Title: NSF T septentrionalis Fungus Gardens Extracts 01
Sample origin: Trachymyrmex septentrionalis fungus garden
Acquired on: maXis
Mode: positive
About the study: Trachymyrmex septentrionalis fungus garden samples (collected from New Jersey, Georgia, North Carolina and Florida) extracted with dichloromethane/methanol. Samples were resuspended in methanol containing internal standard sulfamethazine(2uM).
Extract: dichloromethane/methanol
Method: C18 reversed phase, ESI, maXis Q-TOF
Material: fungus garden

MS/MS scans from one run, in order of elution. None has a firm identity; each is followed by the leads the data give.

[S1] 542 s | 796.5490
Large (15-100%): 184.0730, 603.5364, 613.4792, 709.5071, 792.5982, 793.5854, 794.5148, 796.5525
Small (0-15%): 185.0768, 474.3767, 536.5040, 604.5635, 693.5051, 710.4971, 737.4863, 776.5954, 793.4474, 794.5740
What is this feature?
Probably PC 36:5;O, C44H78NO9P, as [M+H]+.
Peak assignments: m/z 184.0730 C5H15NO4P+ | m/z 474.3767 C26H52NO6+ | m/z 536.5040 C34H66NO3+ | m/z 604.5635 C39H74NO3+ | m/z 796.5525 C44H79NO9P+ (precursor)

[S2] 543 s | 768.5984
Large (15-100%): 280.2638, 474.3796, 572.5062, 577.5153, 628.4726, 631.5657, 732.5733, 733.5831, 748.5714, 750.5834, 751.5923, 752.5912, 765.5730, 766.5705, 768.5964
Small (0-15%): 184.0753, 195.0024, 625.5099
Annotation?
Best ion formula, uncertain: C44H82NO9+.

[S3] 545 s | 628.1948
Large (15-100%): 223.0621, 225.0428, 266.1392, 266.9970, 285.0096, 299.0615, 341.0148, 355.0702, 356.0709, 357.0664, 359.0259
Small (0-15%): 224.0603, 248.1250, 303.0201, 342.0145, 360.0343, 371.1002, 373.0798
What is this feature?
Reads as siloxane background ion.

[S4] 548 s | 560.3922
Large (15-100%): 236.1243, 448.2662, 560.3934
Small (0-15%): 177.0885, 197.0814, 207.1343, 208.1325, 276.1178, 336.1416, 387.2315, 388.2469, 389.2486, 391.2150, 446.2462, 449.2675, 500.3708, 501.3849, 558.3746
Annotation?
C31H55NNaO6+; most likely C31H55NO6 as [M+Na]+. No structure assigned. A better scan would help confirm this.
Peak assignments: m/z 177.0885 C9H14NaO2+ | m/z 197.0814 C10H13O4+ | m/z 208.1325 C12H18NO2+ | m/z 336.1416 C15H23NNaO6+ | m/z 388.2469 C21H35NNaO4+ | m/z 448.2662 C23H39NNaO6+ | m/z 500.3708 C29H51NNaO4+ (loss of C2H4O2) | m/z 560.3934 C31H55NNaO6+ (precursor)

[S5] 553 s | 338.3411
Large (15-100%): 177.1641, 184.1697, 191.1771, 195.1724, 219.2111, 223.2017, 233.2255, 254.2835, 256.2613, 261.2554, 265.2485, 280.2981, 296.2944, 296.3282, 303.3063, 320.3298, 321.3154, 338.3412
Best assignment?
The ion is C22H44NO+. A better scan would help confirm this.

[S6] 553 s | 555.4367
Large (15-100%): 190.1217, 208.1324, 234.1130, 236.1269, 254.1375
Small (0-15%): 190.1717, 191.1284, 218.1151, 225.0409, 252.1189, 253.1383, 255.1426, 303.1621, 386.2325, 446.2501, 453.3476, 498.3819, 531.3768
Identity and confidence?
C31H59N2O6+; most likely C31H55NO6 as [M+NH4]+. No structure assigned. This ion alone may not settle the call.
Peak assignments: m/z 190.1217 C12H16NO+ | m/z 191.1284 C9H19O4+ | m/z 208.1324 C12H18NO2+ | m/z 234.1130 C13H16NO3+ | m/z 236.1269 C13H18NO3+ | m/z 253.1383 C9H21N2O6+ | m/z 254.1375 C13H20NO4+ | m/z 453.3476 C29H45N2O2+

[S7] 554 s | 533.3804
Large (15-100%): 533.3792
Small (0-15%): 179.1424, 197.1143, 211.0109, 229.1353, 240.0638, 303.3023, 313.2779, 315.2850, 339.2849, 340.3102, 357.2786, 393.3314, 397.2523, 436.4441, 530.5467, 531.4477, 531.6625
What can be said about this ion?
Best ion formula, uncertain: C30H54NaO6+. This ion alone may not settle the call.

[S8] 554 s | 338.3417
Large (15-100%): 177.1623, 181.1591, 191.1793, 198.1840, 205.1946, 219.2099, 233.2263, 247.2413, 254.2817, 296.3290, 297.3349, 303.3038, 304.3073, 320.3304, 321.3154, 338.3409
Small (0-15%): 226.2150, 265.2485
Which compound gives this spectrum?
The ion is C22H44NO+. A better scan would help confirm this.

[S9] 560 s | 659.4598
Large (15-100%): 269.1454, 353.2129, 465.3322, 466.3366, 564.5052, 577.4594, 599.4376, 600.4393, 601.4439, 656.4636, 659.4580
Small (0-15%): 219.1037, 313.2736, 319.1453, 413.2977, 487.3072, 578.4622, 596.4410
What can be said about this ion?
C36H64N2NaO7+; most likely C36H64N2O7 as [M+Na]+. No structure assigned. A better scan would help confirm this.
Peak assignments: m/z 313.2736 C19H37O3+ | m/z 353.2129 C26H27N+• | m/z 413.2977 C20H42N2NaO5+ | m/z 577.4594 C34H61N2O5+ (loss of C2H3NaO2) | m/z 599.4376 C34H60N2NaO5+ (loss of C2H4O2) | m/z 659.4580 C36H64N2NaO7+ (precursor)

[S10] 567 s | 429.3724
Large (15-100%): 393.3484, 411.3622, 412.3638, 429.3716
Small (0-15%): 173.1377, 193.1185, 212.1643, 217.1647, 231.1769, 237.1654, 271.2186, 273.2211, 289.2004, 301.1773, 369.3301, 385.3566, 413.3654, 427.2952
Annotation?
The ion is C29H49O2+.

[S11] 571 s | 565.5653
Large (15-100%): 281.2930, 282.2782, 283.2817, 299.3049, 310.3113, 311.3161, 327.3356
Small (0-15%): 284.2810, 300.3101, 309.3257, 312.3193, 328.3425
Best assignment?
Likely N-[2-(hexadecanoylamino)ethyl]octadecanamide, CCCCCCCCCCCCCCCCCC(=O)NCCNC(=O)CCCCCCCCCCCCCCC or a close isomer (C36H72N2O2, [M+H]+).
Peak assignments: m/z 282.2782 C18H36NO+ | m/z 299.3049 C18H39N2O+ | m/z 309.3257 C20H41N2+ | m/z 310.3113 C20H40NO+ | m/z 327.3356 C20H43N2O+
Candidates for C36H72N2O2 [M+H]+, with the chance of each: N-[2-(hexadecanoylamino)ethyl]octadecanamide, CCCCCCCCCCCCCCCCCC(=O)NCCNC(=O)CCCCCCCCCCCCCCC: 0.72 | something else: 0.28

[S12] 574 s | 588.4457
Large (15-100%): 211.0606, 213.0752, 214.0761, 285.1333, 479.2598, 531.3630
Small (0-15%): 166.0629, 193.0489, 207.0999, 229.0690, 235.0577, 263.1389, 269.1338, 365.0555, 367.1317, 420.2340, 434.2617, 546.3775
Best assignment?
Best ion formula, uncertain: C32H62NO8+. This ion alone may not settle the call.
Peak assignments: m/z 193.0489 C10H9O4+ | m/z 211.0606 C10H11O5+ | m/z 213.0752 C10H13O5+ | m/z 285.1333 C14H21O6+

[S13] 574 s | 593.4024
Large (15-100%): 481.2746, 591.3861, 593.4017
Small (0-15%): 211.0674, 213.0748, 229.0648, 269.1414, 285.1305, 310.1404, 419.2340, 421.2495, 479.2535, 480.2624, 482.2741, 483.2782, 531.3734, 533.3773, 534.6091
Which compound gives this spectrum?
Best ion formula, uncertain: C32H58NaO8+.

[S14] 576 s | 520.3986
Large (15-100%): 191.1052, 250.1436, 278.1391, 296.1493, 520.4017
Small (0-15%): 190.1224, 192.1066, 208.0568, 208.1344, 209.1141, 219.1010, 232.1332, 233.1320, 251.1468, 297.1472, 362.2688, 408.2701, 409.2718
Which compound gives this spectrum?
Best ion formula, uncertain: C31H54NO5+. A better scan would help confirm this.
Peak assignments: m/z 190.1224 C12H16NO+ | m/z 232.1332 C14H18NO2+ | m/z 250.1436 C14H20NO3+ | m/z 278.1391 C15H20NO4+ | m/z 296.1493 C15H22NO5+ | m/z 520.4017 C31H54NO5+ (precursor)

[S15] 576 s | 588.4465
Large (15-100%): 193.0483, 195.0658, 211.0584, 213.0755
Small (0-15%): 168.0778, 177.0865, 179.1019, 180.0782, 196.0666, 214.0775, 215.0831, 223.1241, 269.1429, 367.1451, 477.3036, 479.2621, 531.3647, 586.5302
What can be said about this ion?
Best ion formula, uncertain: C32H62NO8+. This ion alone may not settle the call.
Peak assignments: m/z 195.0658 C10H11O4+ | m/z 213.0755 C10H13O5+
